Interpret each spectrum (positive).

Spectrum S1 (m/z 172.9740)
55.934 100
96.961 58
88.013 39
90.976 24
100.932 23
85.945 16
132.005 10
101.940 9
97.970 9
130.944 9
Reads as inorganic or metal-containing ion. Confidence 0.80. Elutes at 0.9 min.

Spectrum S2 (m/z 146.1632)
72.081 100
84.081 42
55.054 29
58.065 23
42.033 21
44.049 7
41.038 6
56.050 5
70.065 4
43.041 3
By mass alone: 72.081 C4H10N+, 58.065 C3H8N+, 44.049 C2H6N+. No confident formula. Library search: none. Elutes at 0.9 min.

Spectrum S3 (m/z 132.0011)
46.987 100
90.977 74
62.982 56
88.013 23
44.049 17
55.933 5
Reads as inorganic or metal-containing ion. Confidence 0.80. Elutes at 0.8 min.

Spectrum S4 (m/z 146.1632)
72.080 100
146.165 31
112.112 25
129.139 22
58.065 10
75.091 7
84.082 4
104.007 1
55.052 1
By mass alone: 75.091 C3H11N2+, 72.080 C4H10N+, 58.065 C3H8N+. No confident formula. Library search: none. Elutes at 0.9 min.

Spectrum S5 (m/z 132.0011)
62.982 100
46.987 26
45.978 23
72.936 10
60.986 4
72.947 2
Reads as inorganic or metal-containing ion. Confidence 0.80. Elutes at 0.9 min.

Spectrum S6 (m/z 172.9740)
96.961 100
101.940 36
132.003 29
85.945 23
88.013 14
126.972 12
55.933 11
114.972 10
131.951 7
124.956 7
Reads as inorganic or metal-containing ion. Confidence 0.80. Elutes at 0.8 min.

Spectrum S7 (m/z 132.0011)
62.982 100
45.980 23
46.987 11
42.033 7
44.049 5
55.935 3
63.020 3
Reads as inorganic or metal-containing ion. Confidence 0.80. Elutes at 0.8 min.

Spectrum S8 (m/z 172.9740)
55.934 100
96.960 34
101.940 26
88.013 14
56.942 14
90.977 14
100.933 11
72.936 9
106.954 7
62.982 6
Reads as inorganic or metal-containing ion. Confidence 0.80. Elutes at 0.8 min.

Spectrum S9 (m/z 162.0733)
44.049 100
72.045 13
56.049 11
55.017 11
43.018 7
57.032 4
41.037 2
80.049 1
No confident formula. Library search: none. Elutes at 0.9 min.

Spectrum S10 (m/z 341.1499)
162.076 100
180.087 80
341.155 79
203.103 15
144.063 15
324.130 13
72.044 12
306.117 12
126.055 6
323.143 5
By mass alone: 72.044 C3H6NO+. Ranked ion formulas (unconfirmed): C14H26N2NaO4S+ 0.09. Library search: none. Elutes at 0.9 min.

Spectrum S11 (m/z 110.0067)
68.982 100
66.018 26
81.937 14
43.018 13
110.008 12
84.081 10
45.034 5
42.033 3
Reads as inorganic or metal-containing ion. This scan alone may not settle the call. Confidence 0.78. Elutes at 0.9 min.

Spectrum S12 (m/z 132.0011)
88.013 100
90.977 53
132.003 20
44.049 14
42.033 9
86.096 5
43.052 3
Reads as inorganic or metal-containing ion. This scan alone may not settle the call. Confidence 0.77. Elutes at 0.8 min.

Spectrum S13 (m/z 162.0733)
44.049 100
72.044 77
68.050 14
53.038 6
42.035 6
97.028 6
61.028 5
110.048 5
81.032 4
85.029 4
C6H12NO4+; most likely C6H11NO4 as [M+H]+. No structure assigned. Confidence 0.86. Elutes at 0.9 min.
Peaks:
m/z 42.035 C2H4N+
m/z 44.049 C2H6N+
m/z 53.038 C4H5+
m/z 61.028 C2H5O2+
m/z 68.050 C4H6N+
m/z 72.044 C3H6NO+
m/z 81.032 C5H5O+
m/z 85.029 C4H5O2+
m/z 97.028 C5H5O2+
Candidates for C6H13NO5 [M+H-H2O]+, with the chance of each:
Glucosamine, NC1C(O)OC(CO)C(O)C1O: 0.11
2-amino-3,4,5,6-tetrahydroxyhexanal, NC(C=O)C(O)C(O)C(O)CO: 0.08
Kanosamine, NC(C(O)C=O)C(O)C(O)CO: 0.07
not listed: 0.74

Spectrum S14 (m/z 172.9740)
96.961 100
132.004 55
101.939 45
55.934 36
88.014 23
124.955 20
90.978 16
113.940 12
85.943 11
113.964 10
Reads as inorganic or metal-containing ion. Confidence 0.80. Elutes at 0.8 min.

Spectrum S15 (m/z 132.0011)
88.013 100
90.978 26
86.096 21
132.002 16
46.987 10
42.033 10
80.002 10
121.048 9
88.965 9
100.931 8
Reads as inorganic or metal-containing ion. This scan alone may not settle the call. Confidence 0.78. Elutes at 0.9 min.

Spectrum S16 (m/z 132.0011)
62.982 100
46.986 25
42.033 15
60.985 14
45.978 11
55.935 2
Reads as inorganic or metal-containing ion. Confidence 0.80. Elutes at 0.8 min.

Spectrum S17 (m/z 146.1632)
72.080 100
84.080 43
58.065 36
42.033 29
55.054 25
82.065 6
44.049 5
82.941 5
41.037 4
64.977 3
By mass alone: 72.080 C4H10N+, 58.065 C3H8N+, 44.049 C2H6N+. No confident formula. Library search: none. Elutes at 0.9 min.

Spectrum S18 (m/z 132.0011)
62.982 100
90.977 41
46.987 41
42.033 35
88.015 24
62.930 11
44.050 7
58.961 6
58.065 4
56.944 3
Reads as inorganic or metal-containing ion. Confidence 0.80. Elutes at 0.8 min.

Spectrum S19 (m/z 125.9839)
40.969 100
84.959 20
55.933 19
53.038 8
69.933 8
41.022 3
Reads as inorganic or metal-containing ion. Confidence 0.80. Elutes at 0.8 min.

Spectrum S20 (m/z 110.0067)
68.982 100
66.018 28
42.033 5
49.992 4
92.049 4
Reads as inorganic or metal-containing ion. This scan alone may not settle the call. Confidence 0.78. Elutes at 0.8 min.

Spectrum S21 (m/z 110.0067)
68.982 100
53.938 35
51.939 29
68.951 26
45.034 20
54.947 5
Reads as inorganic or metal-containing ion. Confidence 0.80. Elutes at 0.9 min.

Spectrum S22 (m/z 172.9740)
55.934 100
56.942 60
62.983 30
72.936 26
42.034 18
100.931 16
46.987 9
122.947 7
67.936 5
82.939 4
Reads as inorganic or metal-containing ion. Confidence 0.80. Elutes at 0.9 min.

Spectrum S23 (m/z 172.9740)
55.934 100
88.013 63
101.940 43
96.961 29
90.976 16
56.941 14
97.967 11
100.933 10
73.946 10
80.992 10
Reads as inorganic or metal-containing ion. Confidence 0.80. Elutes at 0.8 min.

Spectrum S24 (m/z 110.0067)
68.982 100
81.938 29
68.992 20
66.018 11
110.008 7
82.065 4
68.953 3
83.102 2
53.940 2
Reads as inorganic or metal-containing ion. This scan alone may not settle the call. Confidence 0.78. Elutes at 0.8 min.

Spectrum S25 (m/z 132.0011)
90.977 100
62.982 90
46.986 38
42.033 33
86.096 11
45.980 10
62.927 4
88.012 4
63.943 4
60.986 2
Reads as inorganic or metal-containing ion. Confidence 0.80. Elutes at 0.9 min.

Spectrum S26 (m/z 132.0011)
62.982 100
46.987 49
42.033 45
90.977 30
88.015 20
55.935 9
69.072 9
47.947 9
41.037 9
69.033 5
Reads as inorganic or metal-containing ion. Confidence 0.80. Elutes at 0.8 min.

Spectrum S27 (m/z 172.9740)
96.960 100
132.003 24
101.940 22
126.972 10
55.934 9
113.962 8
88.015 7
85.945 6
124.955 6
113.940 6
Reads as inorganic or metal-containing ion. Confidence 0.80. Elutes at 0.9 min.

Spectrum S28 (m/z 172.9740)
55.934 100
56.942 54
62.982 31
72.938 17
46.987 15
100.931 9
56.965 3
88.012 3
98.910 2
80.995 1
Reads as inorganic or metal-containing ion. Confidence 0.80. Elutes at 0.8 min.

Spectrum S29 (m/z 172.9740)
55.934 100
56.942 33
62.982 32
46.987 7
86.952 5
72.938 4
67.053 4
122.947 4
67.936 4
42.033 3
Reads as inorganic or metal-containing ion. Confidence 0.80. Elutes at 0.8 min.

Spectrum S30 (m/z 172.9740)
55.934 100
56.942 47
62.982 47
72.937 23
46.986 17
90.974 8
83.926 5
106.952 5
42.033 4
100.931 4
Reads as inorganic or metal-containing ion. Confidence 0.80. Elutes at 0.8 min.

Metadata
Organism: Penicillium atrosanguineum
MS platform: 6545 Q-TOF LC/MS
Preparation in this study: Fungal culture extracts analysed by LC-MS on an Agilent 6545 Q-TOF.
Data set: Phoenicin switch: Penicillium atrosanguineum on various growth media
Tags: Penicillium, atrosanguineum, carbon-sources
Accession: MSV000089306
